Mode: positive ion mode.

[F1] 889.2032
large, > 20 %: 303.0493 [C15H11O7+] 163.0387 [C9H7O3+] 581.1128 [C25H25O16+]
medium, 5–20 %: 85.0288 [C4H5O2+]
small, ≤ 5 %: 345.0593 [C17H13O8+] 71.0497 147.0439 449.1064 127.0389 109.0284 243.0493 413.0850
Identity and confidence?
[M+H]+ of C40H40O23; a weak lead is CC1OC(Oc2c(-c3ccc(O)c(O)c3)oc3cc(OC4OC(COC(=O)C(CC(=O)O)OC(=O)C=Cc5ccc(O)c(O)c5)C(O)C(O)C4O)cc(O)c3c2=O)C(O)C(O)C1O or something close to it. It comes off at 4.2 min.

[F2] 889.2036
large, > 20 %: 303.0496 [C15H11O7+] 163.0388 [C9H7O3+] 581.1126 [C25H25O16+]
medium, 5–20 %: 147.0438 [C9H7O2+] 85.0289 [C4H5O2+]
small, ≤ 5 %: 345.0605 [C17H13O8+] 127.0390 109.0285 71.0498 449.1075
What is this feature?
[M+H]+ of C40H40O23; a weak lead is CC1OC(Oc2c(-c3ccc(O)c(O)c3)oc3cc(OC4OC(COC(=O)C(CC(=O)O)OC(=O)C=Cc5ccc(O)c(O)c5)C(O)C(O)C4O)cc(O)c3c2=O)C(O)C(O)C1O or something close to it. It comes off at 4.4 min.

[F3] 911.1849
large, > 20 %: 603.0950 [C25H24NaO16+] 765.1243 [C34H30NaO19+] 487.0828 911.1844 [precursor]
medium, 5–20 %: 749.1511 325.0322 [C15H10NaO7+] 557.0912 301.0523 [C10H14NaO9+] 249.0794 261.2425
small, ≤ 5 %: 221.9887
Best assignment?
[M+Na]+ of C40H40O23; a weak lead is CC1OC(Oc2c(-c3ccc(O)c(O)c3)oc3cc(OC4OC(COC(=O)C(CC(=O)O)OC(=O)C=Cc5ccc(O)c(O)c5)C(O)C(O)C4O)cc(O)c3c2=O)C(O)C(O)C1O or something close to it. It comes off at 4.1 min.
Possible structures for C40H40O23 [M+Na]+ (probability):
  0.17 CC1OC(Oc2c(-c3ccc(O)c(O)c3)oc3cc(OC4OC(COC(=O)C(CC(=O)O)OC(=O)C=Cc5ccc(O)c(O)c5)C(O)C(O)C4O)cc(O)c3c2=O)C(O)C(O)C1O
  0.83 not listed

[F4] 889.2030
large, > 20 %: 303.0494 [C15H11O7+] 163.0387 [C9H7O3+] 581.1129 [C25H25O16+]
medium, 5–20 %: 147.0438 [C9H7O2+]
small, ≤ 5 %: 85.0288 [C4H5O2+] 345.0602 [C17H13O8+] 71.0496 127.0392 449.1066 109.0285
Identity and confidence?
[M+H]+ of C40H40O23; a weak lead is CC1OC(Oc2c(-c3ccc(O)c(O)c3)oc3cc(OC4OC(COC(=O)C(CC(=O)O)OC(=O)C=Cc5ccc(O)c(O)c5)C(O)C(O)C4O)cc(O)c3c2=O)C(O)C(O)C1O or something close to it. It comes off at 4.3 min.

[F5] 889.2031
large, > 20 %: 303.0495 [C15H11O7+] 163.0387 [C9H7O3+] 581.1130 [C25H25O16+]
medium, 5–20 %: 85.0288 [C4H5O2+]
small, ≤ 5 %: 345.0602 [C17H13O8+] 147.0439 71.0497 449.1070 127.0389 109.0284 413.0863 243.0491
Which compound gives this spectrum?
[M+H]+ of C40H40O23; a weak lead is CC1OC(Oc2c(-c3ccc(O)c(O)c3)oc3cc(OC4OC(COC(=O)C(CC(=O)O)OC(=O)C=Cc5ccc(O)c(O)c5)C(O)C(O)C4O)cc(O)c3c2=O)C(O)C(O)C1O or something close to it. It comes off at 4.1 min.

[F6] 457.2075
large, > 20 %: 191.1428 [C13H19O+] 133.1010 [C10H13+] 173.1322 [C13H17+] 209.1535 [C13H21O2+] 109.0650 [C7H9O+]
medium, 5–20 %: 127.0391 [C6H7O3+] 135.0803 [C9H11O+] 85.0289 [C4H5O2+] 105.0187 [C3H5O4+] 109.0287 [C6H5O2+] 145.0492 [C6H9O4+]
small, ≤ 5 %: 109.1019 [C8H13+] 413.1800 [C20H29O9+] 153.0913 [C9H13O2+] 97.0289 [C5H5O2+] 123.0808 [C8H11O+] 131.0859 [C10H11+] 231.0505
What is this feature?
Likely formula C22H32O10 ([M+H]+, ion C22H33O10+). It comes off at 4.4 min.
Possible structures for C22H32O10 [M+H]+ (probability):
  0.14 CC1=CC(=O)CC(C)(C)C1C=CC(C)OC1OC(COC(=O)CC(=O)O)C(O)C(O)C1O (in silico)
  0.86 not listed

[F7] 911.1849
large, > 20 %: 603.0941 [C25H24NaO16+] 765.1272 [C34H30NaO19+] 911.1761 [precursor] 325.0321 [C15H10NaO7+] 487.0841
medium, 5–20 %: 557.0897 [C24H22NaO14+] 749.1541 301.0529 [C10H14NaO9+] 463.0880 [C21H19O12+] 747.6363
small, ≤ 5 %: 163.0378 633.5521 620.1503 128.1115 270.7679 77.9875 64.9410 74.1046
Which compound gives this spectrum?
[M+Na]+ of C40H40O23; a weak lead is CC1OC(Oc2c(-c3ccc(O)c(O)c3)oc3cc(OC4OC(COC(=O)C(CC(=O)O)OC(=O)C=Cc5ccc(O)c(O)c5)C(O)C(O)C4O)cc(O)c3c2=O)C(O)C(O)C1O or something close to it. Class: Flavonoids. It comes off at 4.1 min.
Possible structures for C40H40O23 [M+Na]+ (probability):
  0.17 CC1OC(Oc2c(-c3ccc(O)c(O)c3)oc3cc(OC4OC(COC(=O)C(CC(=O)O)OC(=O)C=Cc5ccc(O)c(O)c5)C(O)C(O)C4O)cc(O)c3c2=O)C(O)C(O)C1O
  0.83 not listed

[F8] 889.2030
large, > 20 %: 303.0493 [C15H11O7+] 163.0387 [C9H7O3+] 581.1130 [C25H25O16+]
medium, 5–20 %: 147.0439 [C9H7O2+] 85.0288 [C4H5O2+]
small, ≤ 5 %: 345.0603 449.1043 71.0498 109.0284 127.0386 413.0853 431.0963
Identity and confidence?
[M+H]+ of C40H40O23; a weak lead is CC1OC(Oc2c(-c3ccc(O)c(O)c3)oc3cc(OC4OC(COC(=O)C(CC(=O)O)OC(=O)C=Cc5ccc(O)c(O)c5)C(O)C(O)C4O)cc(O)c3c2=O)C(O)C(O)C1O or something close to it. It comes off at 4.3 min.

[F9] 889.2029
large, > 20 %: 303.0494 [C15H11O7+] 163.0387 [C9H7O3+] 581.1127 [C25H25O16+]
small, ≤ 5 %: 85.0288 [C4H5O2+] 147.0439 [C9H7O2+] 345.0603 71.0497 449.1085 127.0388 109.0283 243.0489 431.0967
Best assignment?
[M+H]+ of C40H40O23; a weak lead is CC1OC(Oc2c(-c3ccc(O)c(O)c3)oc3cc(OC4OC(COC(=O)C(CC(=O)O)OC(=O)C=Cc5ccc(O)c(O)c5)C(O)C(O)C4O)cc(O)c3c2=O)C(O)C(O)C1O or something close to it. It comes off at 4.1 min.

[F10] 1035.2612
large, > 20 %: 287.0545 [C15H11O6+] 163.0387 [C9H7O3+] 565.1191 147.0439 [C9H7O2+]
medium, 5–20 %: 303.0501 [C15H11O7+] 85.0287 [C4H5O2+]
small, ≤ 5 %: 727.1496 127.0386 329.0648
What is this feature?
Likely formula C46H50O27 ([M+H]+, ion C46H51O27+). It comes off at 4.1 min.

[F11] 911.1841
large, > 20 %: 603.0947 [C25H24NaO16+] 765.1258 [C34H30NaO19+] 487.0843 325.0309 [C15H10NaO7+] 911.1851 [precursor]
medium, 5–20 %: 557.0859 [C15H25O22+] 301.0531 [C10H14NaO9+] 749.1515 747.7091 585.0823 747.5887
small, ≤ 5 %: 633.1357 [C34H26NaO11+] 335.8759 248.0557 94.9342 201.0632 359.3574 83.0698
What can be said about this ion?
[M+Na]+ of C40H40O23; a weak lead is CC1OC(Oc2c(-c3ccc(O)c(O)c3)oc3cc(OC4OC(COC(=O)C(CC(=O)O)OC(=O)C=Cc5ccc(O)c(O)c5)C(O)C(O)C4O)cc(O)c3c2=O)C(O)C(O)C1O or something close to it. It comes off at 4.3 min.
Possible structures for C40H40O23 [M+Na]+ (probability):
  0.17 CC1OC(Oc2c(-c3ccc(O)c(O)c3)oc3cc(OC4OC(COC(=O)C(CC(=O)O)OC(=O)C=Cc5ccc(O)c(O)c5)C(O)C(O)C4O)cc(O)c3c2=O)C(O)C(O)C1O
  0.83 not listed

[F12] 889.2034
large, > 20 %: 303.0494 [C15H11O7+] 163.0387 [C9H7O3+] 581.1127 [C25H25O16+]
medium, 5–20 %: 147.0439 [C9H7O2+]
small, ≤ 5 %: 85.0289 [C4H5O2+] 345.0598 [C17H13O8+] 71.0496 449.1072 243.0493 127.0390 109.0285
Which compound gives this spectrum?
[M+H]+ of C40H40O23; a weak lead is CC1OC(Oc2c(-c3ccc(O)c(O)c3)oc3cc(OC4OC(COC(=O)C(CC(=O)O)OC(=O)C=Cc5ccc(O)c(O)c5)C(O)C(O)C4O)cc(O)c3c2=O)C(O)C(O)C1O or something close to it. It comes off at 4.4 min.

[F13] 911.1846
large, > 20 %: 603.0950 [C25H24NaO16+] 765.1268 [C34H30NaO19+] 325.0317 [C15H10NaO7+] 487.0808
medium, 5–20 %: 911.1797 [precursor] 557.0891 [C24H22NaO14+] 749.1497 301.0519 [C10H14NaO9+] 585.0844 [C25H22NaO15+]
small, ≤ 5 %: 788.9556 613.2785
Best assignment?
[M+Na]+ of C40H40O23; a weak lead is CC1OC(Oc2c(-c3ccc(O)c(O)c3)oc3cc(OC4OC(COC(=O)C(CC(=O)O)OC(=O)C=Cc5ccc(O)c(O)c5)C(O)C(O)C4O)cc(O)c3c2=O)C(O)C(O)C1O or something close to it. It comes off at 4.1 min.
Possible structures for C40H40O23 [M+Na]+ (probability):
  0.17 CC1OC(Oc2c(-c3ccc(O)c(O)c3)oc3cc(OC4OC(COC(=O)C(CC(=O)O)OC(=O)C=Cc5ccc(O)c(O)c5)C(O)C(O)C4O)cc(O)c3c2=O)C(O)C(O)C1O
  0.83 not listed

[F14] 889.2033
large, > 20 %: 303.0494 [C15H11O7+] 163.0387 [C9H7O3+] 581.1125 [C25H25O16+]
medium, 5–20 %: 147.0438 [C9H7O2+] 287.0543 [C15H11O6+] 85.0288 [C4H5O2+]
small, ≤ 5 %: 345.0599 71.0498 449.1058 127.0387 565.1157 109.0285
Which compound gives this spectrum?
[M+H]+ of C40H40O23; a weak lead is CC1OC(Oc2c(-c3ccc(O)c(O)c3)oc3cc(OC4OC(COC(=O)C(CC(=O)O)OC(=O)C=Cc5ccc(O)c(O)c5)C(O)C(O)C4O)cc(O)c3c2=O)C(O)C(O)C1O or something close to it. It comes off at 4.2 min.

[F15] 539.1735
large, > 20 %: 409.1825 [C19H30NaO8+] 329.0837 [C12H18NaO9+] 477.1733 [C22H30NaO10+] 333.0782 [C11H18NaO10+]
medium, 5–20 %: 361.1612 [C18H26NaO6+] 479.1535 [C21H28NaO11+] 395.1297 [C17H24NaO9+] 267.0841 [C11H16NaO6+] 232.0716
small, ≤ 5 %: 521.1623 [C23H30NaO12+] 503.1751 203.0532 [C6H12NaO6+] 359.1427 185.0409 309.8317 95.0683 86.0492
What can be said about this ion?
[M+Na]+ of C23H32O13; a weak lead is COc1cc(C=CCO)cc(OC)c1OC1OC(COC(=O)CC(C)(O)CC(=O)O)C(O)C(O)C1O or something close to it. Class: Saccharolipids. It comes off at 4.2 min.
Possible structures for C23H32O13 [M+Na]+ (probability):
  0.40 COc1cc(C=CCO)cc(OC)c1OC1OC(COC(=O)CC(C)(O)CC(=O)O)C(O)C(O)C1O
  0.15 COC(=O)CCc1ccc(OC)cc1OC1OC(COC(=O)CC(C)(O)CC(=O)O)C(O)C(O)C1O
  0.45 not listed

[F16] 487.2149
large, > 20 %: 487.2147 [precursor] 333.0786 [C11H18NaO10+]
medium, 5–20 %: 335.0943 [C11H20NaO10+]
small, ≤ 5 %: 100.1121 357.1131
Annotation?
Best ion formula, uncertain: C21H36NaO11+. Class: Fatty Acyls. It comes off at 4.3 min.
Possible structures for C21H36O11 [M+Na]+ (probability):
  0.37 C=CC(C)(CCC=C(C)CO)OC1OC(COC2OCC(O)C(O)C2O)C(O)C(O)C1O
  0.05 C=CC(C)(CCC=C(C)CO)OC1OC(COC2OCC(O)(CO)C2O)C(O)C(O)C1O
  0.58 not listed

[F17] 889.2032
large, > 20 %: 163.0387 [C9H7O3+] 303.0494 [C15H11O7+]
medium, 5–20 %: 581.1130 [C25H25O16+] 85.0289 [C4H5O2+]
small, ≤ 5 %: 345.0601 [C17H13O8+] 71.0497 127.0390 449.1078 109.0286 147.0439 413.0860
Annotation?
[M+H]+ of C40H40O23; a weak lead is CC1OC(Oc2c(-c3ccc(O)c(O)c3)oc3cc(OC4OC(COC(=O)C(CC(=O)O)OC(=O)C=Cc5ccc(O)c(O)c5)C(O)C(O)C4O)cc(O)c3c2=O)C(O)C(O)C1O or something close to it. It comes off at 4.2 min.

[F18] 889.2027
large, > 20 %: 303.0495 [C15H11O7+] 163.0387 [C9H7O3+]
medium, 5–20 %: 581.1129 [C25H25O16+] 147.0438 [C9H7O2+] 85.0289 [C4H5O2+]
small, ≤ 5 %: 345.0605 [C17H13O8+] 71.0497 449.1060 127.0389 109.0286
Which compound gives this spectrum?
[M+H]+ of C40H40O23; a weak lead is CC1OC(Oc2c(-c3ccc(O)c(O)c3)oc3cc(OC4OC(COC(=O)C(CC(=O)O)OC(=O)C=Cc5ccc(O)c(O)c5)C(O)C(O)C4O)cc(O)c3c2=O)C(O)C(O)C1O or something close to it. It comes off at 4.3 min.

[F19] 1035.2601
large, > 20 %: 303.0493 [C15H11O7+] 163.0387 [C9H7O3+] 147.0438 [C9H7O2+] 581.1119 [C25H25O16+]
medium, 5–20 %: 85.0289 [C4H5O2+] 345.0606 [C17H13O8+] 449.1070 [C21H21O11+] 413.0828
small, ≤ 5 %: 431.0961 [C21H19O10+] 129.0546 [C6H9O3+] 743.1427 [C34H31O19+] 287.0552 [C15H11O6+] 127.0389 243.0488 109.0285 315.0489
Best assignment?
Likely formula C46H50O27 ([M+H]+, ion C46H51O27+). It comes off at 4.3 min.

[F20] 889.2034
large, > 20 %: 303.0495 [C15H11O7+] 163.0388 [C9H7O3+] 581.1139 [C25H25O16+]
medium, 5–20 %: 147.0441 [C9H7O2+] 85.0289 [C4H5O2+]
small, ≤ 5 %: 345.0602 [C17H13O8+] 71.0497 127.0388 449.1069 109.0285 243.0494 129.0547
What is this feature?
[M+H]+ of C40H40O23; a weak lead is CC1OC(Oc2c(-c3ccc(O)c(O)c3)oc3cc(OC4OC(COC(=O)C(CC(=O)O)OC(=O)C=Cc5ccc(O)c(O)c5)C(O)C(O)C4O)cc(O)c3c2=O)C(O)C(O)C1O or something close to it. It comes off at 4.3 min.

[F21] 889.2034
large, > 20 %: 303.0493 [C15H11O7+] 163.0387 [C9H7O3+] 581.1130 [C25H25O16+]
medium, 5–20 %: 147.0438 [C9H7O2+] 85.0288 [C4H5O2+]
small, ≤ 5 %: 345.0601 [C17H13O8+] 71.0497 449.1071 109.0285 127.0389
Which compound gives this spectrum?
[M+H]+ of C40H40O23; a weak lead is CC1OC(Oc2c(-c3ccc(O)c(O)c3)oc3cc(OC4OC(COC(=O)C(CC(=O)O)OC(=O)C=Cc5ccc(O)c(O)c5)C(O)C(O)C4O)cc(O)c3c2=O)C(O)C(O)C1O or something close to it. It comes off at 4.2 min.

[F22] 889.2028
large, > 20 %: 303.0494 [C15H11O7+] 163.0387 [C9H7O3+] 581.1126 [C25H25O16+]
medium, 5–20 %: 85.0289 [C4H5O2+]
small, ≤ 5 %: 345.0596 [C17H13O8+] 147.0440 [C9H7O2+] 71.0498 449.1075 109.0287 127.0391 243.0492 431.0965
What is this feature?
[M+H]+ of C40H40O23; a weak lead is CC1OC(Oc2c(-c3ccc(O)c(O)c3)oc3cc(OC4OC(COC(=O)C(CC(=O)O)OC(=O)C=Cc5ccc(O)c(O)c5)C(O)C(O)C4O)cc(O)c3c2=O)C(O)C(O)C1O or something close to it. It comes off at 4.1 min.

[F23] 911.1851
large, > 20 %: 603.0948 [C25H24NaO16+] 765.1244 [C34H30NaO19+] 325.0305 487.0840
medium, 5–20 %: 911.1788 [precursor] 557.0868 [C15H25O22+] 301.0523 [C10H14NaO9+] 749.1450 163.0389 [C9H7O3+]
small, ≤ 5 %: 585.0833 [C25H22NaO15+] 746.3491 334.8553 334.8879 812.3170 739.0554 561.1737 682.8589 463.0820
Identity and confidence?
[M+Na]+ of C40H40O23; a weak lead is CC1OC(Oc2c(-c3ccc(O)c(O)c3)oc3cc(OC4OC(COC(=O)C(CC(=O)O)OC(=O)C=Cc5ccc(O)c(O)c5)C(O)C(O)C4O)cc(O)c3c2=O)C(O)C(O)C1O or something close to it. It comes off at 4.2 min.
Possible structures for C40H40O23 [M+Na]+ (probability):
  0.17 CC1OC(Oc2c(-c3ccc(O)c(O)c3)oc3cc(OC4OC(COC(=O)C(CC(=O)O)OC(=O)C=Cc5ccc(O)c(O)c5)C(O)C(O)C4O)cc(O)c3c2=O)C(O)C(O)C1O
  0.83 not listed

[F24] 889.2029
large, > 20 %: 303.0494 [C15H11O7+] 163.0387 [C9H7O3+] 581.1131 [C25H25O16+]
medium, 5–20 %: 85.0289 [C4H5O2+]
small, ≤ 5 %: 345.0602 [C17H13O8+] 71.0497 [C4H7O+] 147.0439 127.0390 449.1077 109.0285 243.0497 413.0855 145.0493
What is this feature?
[M+H]+ of C40H40O23; a weak lead is CC1OC(Oc2c(-c3ccc(O)c(O)c3)oc3cc(OC4OC(COC(=O)C(CC(=O)O)OC(=O)C=Cc5ccc(O)c(O)c5)C(O)C(O)C4O)cc(O)c3c2=O)C(O)C(O)C1O or something close to it. It comes off at 4.1 min.

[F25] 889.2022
large, > 20 %: 303.0495 [C15H11O7+] 163.0387 [C9H7O3+] 581.1134 [C25H25O16+]
medium, 5–20 %: 147.0438 [C9H7O2+] 345.0599 [C17H13O8+] 85.0290 [C4H5O2+]
small, ≤ 5 %: 71.0498 449.1078 413.0852 109.0284
Best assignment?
[M+H]+ of C40H40O23; a weak lead is CC1OC(Oc2c(-c3ccc(O)c(O)c3)oc3cc(OC4OC(COC(=O)C(CC(=O)O)OC(=O)C=Cc5ccc(O)c(O)c5)C(O)C(O)C4O)cc(O)c3c2=O)C(O)C(O)C1O or something close to it. It comes off at 4.3 min.

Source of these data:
Organism or sample type: Euonymus atropurpureus
Mass spectrometer: Orbitrap Fusion
Sample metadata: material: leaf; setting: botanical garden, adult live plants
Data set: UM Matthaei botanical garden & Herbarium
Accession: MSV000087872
